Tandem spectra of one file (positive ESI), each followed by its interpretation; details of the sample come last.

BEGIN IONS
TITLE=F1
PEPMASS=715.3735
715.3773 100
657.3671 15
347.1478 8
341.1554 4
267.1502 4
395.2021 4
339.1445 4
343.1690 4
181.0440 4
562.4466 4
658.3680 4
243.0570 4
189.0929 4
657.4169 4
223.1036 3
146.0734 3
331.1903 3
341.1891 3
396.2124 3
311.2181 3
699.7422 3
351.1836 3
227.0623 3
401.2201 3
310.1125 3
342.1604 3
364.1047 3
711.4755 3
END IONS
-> Unknown. Eluted at 3.0 min.

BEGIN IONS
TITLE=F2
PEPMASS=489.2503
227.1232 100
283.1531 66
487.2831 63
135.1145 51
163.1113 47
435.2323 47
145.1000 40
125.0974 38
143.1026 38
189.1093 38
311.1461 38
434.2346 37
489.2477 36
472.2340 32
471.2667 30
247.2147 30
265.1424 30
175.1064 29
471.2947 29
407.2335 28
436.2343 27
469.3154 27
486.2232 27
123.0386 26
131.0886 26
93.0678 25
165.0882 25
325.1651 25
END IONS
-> By mass alone: 163.1113 C11H15O+, 145.1000 C11H13+. Eluted at 4.1 min.

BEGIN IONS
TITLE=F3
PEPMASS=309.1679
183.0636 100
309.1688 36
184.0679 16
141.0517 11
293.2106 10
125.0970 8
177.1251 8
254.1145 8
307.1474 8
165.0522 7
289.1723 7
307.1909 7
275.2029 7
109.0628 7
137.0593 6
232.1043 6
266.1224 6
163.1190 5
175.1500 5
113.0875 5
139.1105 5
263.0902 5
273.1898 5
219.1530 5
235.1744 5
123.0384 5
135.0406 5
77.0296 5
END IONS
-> Best ion formula, uncertain: C15H26NaO5+. This spectrum alone may not be enough to confirm it. (p = 0.67). Eluted at 4.5 min.

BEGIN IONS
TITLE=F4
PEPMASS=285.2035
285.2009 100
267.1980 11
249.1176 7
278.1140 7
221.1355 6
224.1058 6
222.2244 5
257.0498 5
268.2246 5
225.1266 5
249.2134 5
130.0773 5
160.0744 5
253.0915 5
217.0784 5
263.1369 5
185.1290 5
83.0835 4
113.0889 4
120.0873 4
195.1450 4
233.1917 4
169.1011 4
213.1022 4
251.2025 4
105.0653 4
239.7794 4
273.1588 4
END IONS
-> No annotation. Eluted at 4.9 min.

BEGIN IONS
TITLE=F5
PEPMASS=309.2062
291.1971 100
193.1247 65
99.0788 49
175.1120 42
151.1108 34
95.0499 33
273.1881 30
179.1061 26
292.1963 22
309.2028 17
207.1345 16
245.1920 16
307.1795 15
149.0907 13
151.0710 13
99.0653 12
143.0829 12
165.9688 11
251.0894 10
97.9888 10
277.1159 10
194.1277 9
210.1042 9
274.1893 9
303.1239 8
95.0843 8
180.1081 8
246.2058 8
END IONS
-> The ion is C18H29O4+. Another ion of the same compound would help confirm this. Eluted at 5.1 min.

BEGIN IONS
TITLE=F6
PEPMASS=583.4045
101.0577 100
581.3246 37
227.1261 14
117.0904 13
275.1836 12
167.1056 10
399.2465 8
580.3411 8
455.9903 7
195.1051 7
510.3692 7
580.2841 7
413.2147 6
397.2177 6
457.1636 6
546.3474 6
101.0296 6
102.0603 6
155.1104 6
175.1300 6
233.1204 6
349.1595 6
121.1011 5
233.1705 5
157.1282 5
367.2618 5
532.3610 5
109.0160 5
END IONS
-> Best ion formula, uncertain: C29H59O11+. Some main peaks are unassigned, so the spectrum may be mixed. Eluted at 5.2 min.

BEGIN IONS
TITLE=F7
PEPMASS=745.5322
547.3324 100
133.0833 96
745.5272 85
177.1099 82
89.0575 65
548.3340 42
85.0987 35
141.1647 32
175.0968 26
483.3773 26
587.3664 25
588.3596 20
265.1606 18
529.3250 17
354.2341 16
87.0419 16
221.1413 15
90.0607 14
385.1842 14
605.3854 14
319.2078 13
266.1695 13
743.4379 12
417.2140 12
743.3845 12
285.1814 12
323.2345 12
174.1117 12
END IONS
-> Best ion formula, uncertain: C37H77O14+. Another ion of the same compound would help confirm this. Some main peaks are unassigned, so the spectrum may be mixed. Eluted at 6.0 min.

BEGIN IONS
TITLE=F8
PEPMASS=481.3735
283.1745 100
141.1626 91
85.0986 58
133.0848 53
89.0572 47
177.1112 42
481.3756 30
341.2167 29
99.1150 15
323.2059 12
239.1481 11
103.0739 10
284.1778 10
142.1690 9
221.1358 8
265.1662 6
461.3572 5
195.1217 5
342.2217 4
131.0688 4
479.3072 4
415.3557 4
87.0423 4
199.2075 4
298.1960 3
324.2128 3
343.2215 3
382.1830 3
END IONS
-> Best ion formula, uncertain: C25H53O8+. (p = 0.65). Eluted at 6.1 min.
Structure candidates for C25H52O8 [M+H]+, most likely first: CCCCCCCCCCOCC(C)OCCOCCOCCOCCOCCOCCO, p=0.14; not listed, p=0.86

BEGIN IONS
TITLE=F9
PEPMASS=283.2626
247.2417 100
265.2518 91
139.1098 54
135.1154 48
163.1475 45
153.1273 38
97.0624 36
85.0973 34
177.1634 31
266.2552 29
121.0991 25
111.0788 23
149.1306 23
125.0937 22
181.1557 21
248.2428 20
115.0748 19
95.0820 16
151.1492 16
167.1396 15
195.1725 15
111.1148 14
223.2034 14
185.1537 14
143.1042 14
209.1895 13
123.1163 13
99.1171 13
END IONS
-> Losses from the precursor: H2O to 265.2518, 2 H2O to 247.2417. The ion is C18H35O2+. This scan alone may not settle the call. Eluted at 6.2 min.

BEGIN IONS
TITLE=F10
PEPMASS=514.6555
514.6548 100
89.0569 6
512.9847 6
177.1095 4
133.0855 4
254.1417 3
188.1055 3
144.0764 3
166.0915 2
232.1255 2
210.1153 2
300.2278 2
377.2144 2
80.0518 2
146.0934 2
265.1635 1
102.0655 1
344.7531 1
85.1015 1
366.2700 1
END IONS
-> By mass alone: 133.0855 C6H13O3+, 102.0655 C3H8N3O+. Eluted at 7.3 min.

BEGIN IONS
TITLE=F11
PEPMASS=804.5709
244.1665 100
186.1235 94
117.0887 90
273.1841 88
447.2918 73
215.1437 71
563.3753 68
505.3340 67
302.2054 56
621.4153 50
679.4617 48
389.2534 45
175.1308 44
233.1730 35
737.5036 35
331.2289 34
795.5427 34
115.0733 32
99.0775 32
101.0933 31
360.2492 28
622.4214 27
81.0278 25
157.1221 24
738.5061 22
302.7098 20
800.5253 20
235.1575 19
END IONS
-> By mass alone: 157.1221 C9H17O2+. Eluted at 8.4 min.

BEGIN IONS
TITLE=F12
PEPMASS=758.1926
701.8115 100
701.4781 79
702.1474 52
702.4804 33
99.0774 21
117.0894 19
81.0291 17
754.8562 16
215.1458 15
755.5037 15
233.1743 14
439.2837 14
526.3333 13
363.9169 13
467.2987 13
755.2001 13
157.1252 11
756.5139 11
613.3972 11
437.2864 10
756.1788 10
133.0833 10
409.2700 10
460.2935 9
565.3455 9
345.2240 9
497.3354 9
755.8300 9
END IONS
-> Unknown. Eluted at 9.7 min.

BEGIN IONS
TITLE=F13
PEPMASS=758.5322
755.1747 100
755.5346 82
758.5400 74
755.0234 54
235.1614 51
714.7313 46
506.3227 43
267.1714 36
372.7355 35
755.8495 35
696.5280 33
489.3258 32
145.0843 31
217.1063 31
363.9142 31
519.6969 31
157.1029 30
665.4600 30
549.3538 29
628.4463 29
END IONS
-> Peaks explained: 696.5280 C40H75NO6P+, 506.3227 C25H49NO7P+. Best ion formula, uncertain: C41H77NO9P+. Eluted at 10.4 min.
